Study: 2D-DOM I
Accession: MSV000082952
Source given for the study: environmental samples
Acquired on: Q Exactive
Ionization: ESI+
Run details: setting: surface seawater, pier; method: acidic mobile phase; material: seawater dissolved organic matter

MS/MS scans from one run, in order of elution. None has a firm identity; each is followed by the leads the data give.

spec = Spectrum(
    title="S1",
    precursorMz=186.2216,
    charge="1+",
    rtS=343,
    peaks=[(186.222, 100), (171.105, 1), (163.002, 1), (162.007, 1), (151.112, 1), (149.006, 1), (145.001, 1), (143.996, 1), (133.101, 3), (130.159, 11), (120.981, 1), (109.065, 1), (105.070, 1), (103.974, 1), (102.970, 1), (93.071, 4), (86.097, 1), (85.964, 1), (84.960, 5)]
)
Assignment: Ion formula C12H28N+; adduct and structure open.

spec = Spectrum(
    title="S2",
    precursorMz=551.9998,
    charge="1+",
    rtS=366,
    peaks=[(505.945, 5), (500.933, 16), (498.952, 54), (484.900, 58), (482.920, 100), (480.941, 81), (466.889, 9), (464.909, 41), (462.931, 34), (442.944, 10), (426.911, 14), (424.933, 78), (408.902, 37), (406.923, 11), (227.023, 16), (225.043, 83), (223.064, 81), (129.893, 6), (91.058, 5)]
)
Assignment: Likely inorganic or metal-containing ion. Confidence 0.65.

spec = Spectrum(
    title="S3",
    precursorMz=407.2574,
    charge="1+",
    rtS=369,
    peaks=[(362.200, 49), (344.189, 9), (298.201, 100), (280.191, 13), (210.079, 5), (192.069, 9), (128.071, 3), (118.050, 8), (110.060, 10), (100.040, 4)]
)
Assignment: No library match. Ranked ion formulas (unconfirmed): C19H39N2O5S+ 0.19. Losses from the precursor: C2H7N to 362.200. Small ions: 118.050 C4H8NO3+, 110.060 C6H8NO+.

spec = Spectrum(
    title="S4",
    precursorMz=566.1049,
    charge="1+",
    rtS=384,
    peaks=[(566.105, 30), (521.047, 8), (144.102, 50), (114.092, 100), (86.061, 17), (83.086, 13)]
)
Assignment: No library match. No formula scored well. Small ions: 144.102 C7H14NO2+, 114.092 C6H12NO+, 86.061 C4H8NO+, 83.086 C6H11+.

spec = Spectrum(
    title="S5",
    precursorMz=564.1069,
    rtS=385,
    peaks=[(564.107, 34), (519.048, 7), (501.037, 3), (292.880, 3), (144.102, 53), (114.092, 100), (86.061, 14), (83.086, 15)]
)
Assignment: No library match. No formula scored well. Small ions: 144.102 C7H14NO2+, 114.092 C6H12NO+, 86.061 C4H8NO+, 83.086 C6H11+.

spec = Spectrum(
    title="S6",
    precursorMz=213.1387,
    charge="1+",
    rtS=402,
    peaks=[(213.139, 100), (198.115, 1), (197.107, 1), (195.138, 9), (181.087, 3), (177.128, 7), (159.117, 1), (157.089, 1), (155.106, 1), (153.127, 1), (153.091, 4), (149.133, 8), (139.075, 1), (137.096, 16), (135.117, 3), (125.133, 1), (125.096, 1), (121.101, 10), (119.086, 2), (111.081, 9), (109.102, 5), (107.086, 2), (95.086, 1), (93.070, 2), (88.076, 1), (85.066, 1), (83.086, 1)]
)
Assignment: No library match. No formula scored well. Small ions: 159.117 C12H15+, 149.133 C11H17+, 135.117 C10H15+, 119.086 C9H11+, 107.086 C8H11+, 93.070 C7H9+, 83.086 C6H11+.

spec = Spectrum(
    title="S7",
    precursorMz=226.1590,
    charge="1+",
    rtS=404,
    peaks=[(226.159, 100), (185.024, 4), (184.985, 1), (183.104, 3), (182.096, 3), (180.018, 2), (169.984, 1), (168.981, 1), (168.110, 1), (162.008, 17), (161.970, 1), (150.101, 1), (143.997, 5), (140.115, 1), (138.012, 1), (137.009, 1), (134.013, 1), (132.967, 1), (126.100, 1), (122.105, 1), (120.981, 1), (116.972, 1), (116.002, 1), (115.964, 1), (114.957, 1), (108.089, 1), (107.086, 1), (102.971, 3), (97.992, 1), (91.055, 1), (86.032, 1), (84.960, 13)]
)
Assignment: Best ion formula, uncertain: C16H20N+. The call may need more than this one scan.

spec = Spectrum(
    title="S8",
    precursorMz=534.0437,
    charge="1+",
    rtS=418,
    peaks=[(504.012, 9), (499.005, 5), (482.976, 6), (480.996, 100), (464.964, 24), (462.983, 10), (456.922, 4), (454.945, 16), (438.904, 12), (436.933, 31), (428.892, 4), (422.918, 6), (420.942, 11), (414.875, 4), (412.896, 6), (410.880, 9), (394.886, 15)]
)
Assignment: Likely inorganic or metal-containing ion. Confidence 0.80.

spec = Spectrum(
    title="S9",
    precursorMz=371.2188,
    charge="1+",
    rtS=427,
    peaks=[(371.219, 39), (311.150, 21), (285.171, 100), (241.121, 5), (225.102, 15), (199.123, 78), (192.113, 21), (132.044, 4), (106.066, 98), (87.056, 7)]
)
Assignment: [M+H]+ of C19H26N6O2; best candidate, uncertain: CN(C)NC(=O)Nc1ccc(Cc2ccc(NC(=O)NN(C)C)cc2)cc1. Class: Benzene and substituted derivatives. Confidence 0.54.
Ranked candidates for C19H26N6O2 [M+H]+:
0.54 CN(C)NC(=O)Nc1ccc(Cc2ccc(NC(=O)NN(C)C)cc2)cc1
0.05 CN(C)NC(=O)Nc1ccccc1Cc1ccccc1NC(=O)NN(C)C
0.41 something else
Peaks:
371.219 precursor
311.150 C17H19N4O2+ (C2H8N2 lost)
285.171 C16H21N4O+ (C3H6N2O lost)
241.121 C12H13N6+ (C7H14O2 lost)
225.102 C14H13N2O+ (C5H14N4O lost)
199.123 C13H15N2+ (C6H12N4O2 lost)
192.113 C10H14N3O+ (C9H13N3O lost)
132.044 C8H6NO+
106.066 C7H8N+
87.056 C3H7N2O+

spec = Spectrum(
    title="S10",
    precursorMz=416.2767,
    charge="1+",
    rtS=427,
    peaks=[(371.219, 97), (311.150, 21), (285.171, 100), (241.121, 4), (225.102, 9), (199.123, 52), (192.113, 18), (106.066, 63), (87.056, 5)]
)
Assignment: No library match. No formula scored well. Losses from the precursor: C2H7N to 371.219. Small ions: 106.066 C7H8N+, 87.056 C3H7N2O+.

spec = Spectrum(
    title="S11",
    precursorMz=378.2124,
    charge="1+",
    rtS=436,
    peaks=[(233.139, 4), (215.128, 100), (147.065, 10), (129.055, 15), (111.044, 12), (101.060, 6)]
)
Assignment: C17H32NO8+; most likely C17H28O8 as [M+NH4]+. No structure assigned. Confidence 0.98.
Ranked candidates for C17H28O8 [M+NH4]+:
0.30 CC(C)(COC(=O)CCCCC(=O)O)COC(=O)CCCCC(=O)O
0.10 6-[5-(5-carboxypentanoyloxy)pentoxy]-6-oxohexanoic acid, O=C(O)CCCCC(=O)OCCCCCOC(=O)CCCCC(=O)O
0.07 6-[3-(5-carboxypentanoyloxy)pentoxy]-6-oxohexanoic acid, CCC(CCOC(=O)CCCCC(=O)O)OC(=O)CCCCC(=O)O
0.04 6-[4-(5-carboxypentanoyloxy)pentoxy]-6-oxohexanoic acid, CC(CCCOC(=O)CCCCC(=O)O)OC(=O)CCCCC(=O)O
0.49 something else
Peaks:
215.128 C11H19O4+ (C6H13NO4 lost)
147.065 C6H11O4+
129.055 C6H9O3+
111.044 C6H7O2+
101.060 C5H9O2+

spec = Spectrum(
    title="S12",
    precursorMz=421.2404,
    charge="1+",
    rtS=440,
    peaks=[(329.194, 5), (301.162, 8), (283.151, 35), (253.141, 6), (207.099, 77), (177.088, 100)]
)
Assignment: [M+H]+ of C16H32N6O7, probably COCOCN(COC)c1nc(N(COC)COC)nc(N(COC)COC)n1. Class: Organonitrogen compounds. Confidence 0.76.
Ranked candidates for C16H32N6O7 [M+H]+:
0.76 COCOCN(COC)c1nc(N(COC)COC)nc(N(COC)COC)n1
0.24 something else
Peaks:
329.194 C13H25N6O4+ (C3H8O3 lost)
301.162 C11H21N6O4+ (C5H12O3 lost)
283.151 C10H23N2O7+ (C6H10N4 lost)
253.141 C9H21N2O6+ (C7H12N4O lost)
177.088 C7H9N6+

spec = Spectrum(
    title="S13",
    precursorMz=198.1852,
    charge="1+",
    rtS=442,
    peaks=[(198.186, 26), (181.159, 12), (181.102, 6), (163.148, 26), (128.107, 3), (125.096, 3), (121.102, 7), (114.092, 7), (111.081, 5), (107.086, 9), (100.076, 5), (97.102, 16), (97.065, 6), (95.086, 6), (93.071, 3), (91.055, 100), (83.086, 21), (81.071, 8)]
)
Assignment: Ion formula C12H24NO+; adduct and structure open. A better scan would help confirm this. Confidence 0.98.
Peaks:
198.186 precursor
181.159 C12H21O+ (NH3 lost)
163.148 C12H19+ (H2O + NH3 lost)
121.102 C9H13+ (C3H11NO lost)
114.092 C6H12NO+ (C6H12 lost)
111.081 C7H11O+ (C5H13N lost)
107.086 C8H11+ (C4H13NO lost)
100.076 C5H10NO+ (C7H14 lost)
97.102 C7H13+ (C5H11NO lost)
97.065 C6H9O+ (C6H15N lost)
95.086 C7H11+ (C5H13NO lost)
91.055 C7H7+ (C5H17NO lost)
83.086 C6H11+ (C6H13NO lost)
81.071 C6H9+ (C6H15NO lost)

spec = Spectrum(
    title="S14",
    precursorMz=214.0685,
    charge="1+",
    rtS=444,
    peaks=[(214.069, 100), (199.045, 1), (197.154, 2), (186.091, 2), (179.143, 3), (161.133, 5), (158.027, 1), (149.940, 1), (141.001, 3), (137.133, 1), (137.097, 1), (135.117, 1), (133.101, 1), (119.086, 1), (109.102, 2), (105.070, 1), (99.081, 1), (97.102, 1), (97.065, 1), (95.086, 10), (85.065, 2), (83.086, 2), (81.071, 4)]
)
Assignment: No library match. No formula scored well. Small ions: 85.065 C5H9O+.

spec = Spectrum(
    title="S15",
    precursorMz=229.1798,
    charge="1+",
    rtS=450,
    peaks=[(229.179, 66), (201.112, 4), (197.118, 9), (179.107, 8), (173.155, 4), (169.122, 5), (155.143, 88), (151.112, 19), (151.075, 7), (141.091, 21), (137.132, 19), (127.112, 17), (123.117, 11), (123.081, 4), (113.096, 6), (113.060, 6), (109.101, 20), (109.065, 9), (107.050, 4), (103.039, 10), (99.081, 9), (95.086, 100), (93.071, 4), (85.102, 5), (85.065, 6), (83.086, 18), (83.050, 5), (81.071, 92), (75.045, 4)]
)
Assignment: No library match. No formula scored well. Small ions: 155.143 C10H19O+, 141.091 C8H13O2+, 137.132 C10H17+, 127.112 C8H15O+, 123.117 C9H15+, 113.096 C7H13O+, 113.060 C6H9O2+, 109.101 C8H13+, 103.039 C4H7O3+, 99.081 C6H11O+, 95.086 C7H11+, 85.102 C6H13+, 85.065 C5H9O+.

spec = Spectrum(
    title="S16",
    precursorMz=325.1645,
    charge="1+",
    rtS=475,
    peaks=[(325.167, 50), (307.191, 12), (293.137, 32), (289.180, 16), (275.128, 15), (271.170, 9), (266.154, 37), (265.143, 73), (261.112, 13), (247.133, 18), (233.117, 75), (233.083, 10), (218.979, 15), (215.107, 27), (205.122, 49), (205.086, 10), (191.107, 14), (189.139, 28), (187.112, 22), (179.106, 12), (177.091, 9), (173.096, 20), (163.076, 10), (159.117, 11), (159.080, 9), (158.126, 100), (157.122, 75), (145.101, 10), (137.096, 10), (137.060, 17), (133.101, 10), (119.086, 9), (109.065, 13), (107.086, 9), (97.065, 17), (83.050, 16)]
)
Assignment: C17H25O6+; most likely C17H24O6 as [M+H]+. No structure assigned. Confidence 0.81.
Peaks:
325.167 precursor
275.128 C16H19O4+ (CH6O2 lost)
265.143 C15H21O4+ (C2H4O2 lost)
261.112 C15H17O4+ (C2H8O2 lost)
247.133 C15H19O3+ (C2H6O3 lost)
233.117 C14H17O3+ (C3H8O3 lost)
215.107 C14H15O2+ (C3H10O4 lost)
205.122 C13H17O2+ (C4H8O4 lost)
205.086 C12H13O3+ (C5H12O3 lost)
191.107 C12H15O2+ (C5H10O4 lost)
187.112 C13H15O+ (C4H10O5 lost)
177.091 C11H13O2+ (C6H12O4 lost)
173.096 C12H13O+ (C5H12O5 lost)
163.076 C10H11O2+ (C7H14O4 lost)
159.117 C12H15+ (C5H10O6 lost)
159.080 C11H11O+ (C6H14O5 lost)
157.122 C9H17O2+ (C8H8O4 lost)
145.101 C11H13+ (C6H12O6 lost)
137.096 C9H13O+ (C8H12O5 lost)
137.060 C8H9O2+ (C9H16O4 lost)
133.101 C10H13+ (C7H12O6 lost)
119.086 C9H11+
109.065 C7H9O+
107.086 C8H11+
97.065 C6H9O+
83.050 C5H7O+
